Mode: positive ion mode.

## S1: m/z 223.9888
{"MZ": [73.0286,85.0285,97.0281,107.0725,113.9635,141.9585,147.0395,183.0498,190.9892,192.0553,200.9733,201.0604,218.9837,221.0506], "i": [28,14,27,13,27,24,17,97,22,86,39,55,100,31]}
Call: Reads as inorganic or metal-containing ion. This scan alone may not settle the call. It comes off at 0.6 min.

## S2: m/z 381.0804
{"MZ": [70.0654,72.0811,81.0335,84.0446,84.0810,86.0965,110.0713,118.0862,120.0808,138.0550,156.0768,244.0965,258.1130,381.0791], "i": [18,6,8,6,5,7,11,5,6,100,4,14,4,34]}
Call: Ranked ion formulas (unconfirmed): C11H18N4O9P+ (96% of fragment height). Fragments with one fitting formula: 138.0550 C7H8NO2+, 120.0808 C8H10N+, 110.0713 C5H8N3+, 86.0965 C5H12N+, 84.0446 C4H6NO+, 81.0335 C5H5O+, 72.0811 C4H10N+, 70.0654 C4H8N+. Commonly read as 70.0654 (proline immonium), though other structures fit. It comes off at 0.6 min.

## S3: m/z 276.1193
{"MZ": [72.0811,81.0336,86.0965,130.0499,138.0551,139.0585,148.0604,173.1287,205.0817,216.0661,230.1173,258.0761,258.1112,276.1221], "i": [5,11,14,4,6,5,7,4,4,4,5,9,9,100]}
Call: Fragments with one fitting formula: 173.1287 C8H17N2O2+, 148.0604 C5H10NO4+, 138.0551 C7H8NO2+, 130.0499 C5H8NO3+, 86.0965 C5H12N+, 81.0336 C5H5O+, 72.0811 C4H10N+. Commonly read as 86.0965 (leucine or isoleucine immonium), though other structures fit. It comes off at 0.6 min.

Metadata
Species: Paenibacillus peoriae
MS platform: Q Exactive
Time: 6 days
Treatment: inoculated with Paenibacillus
Extract: methanol-water 1:1
Material: spent coffee grounds
Method: C18 positive mode Q Exactive
Dataset: Paenibacillus in spent coffee grounds
Accession: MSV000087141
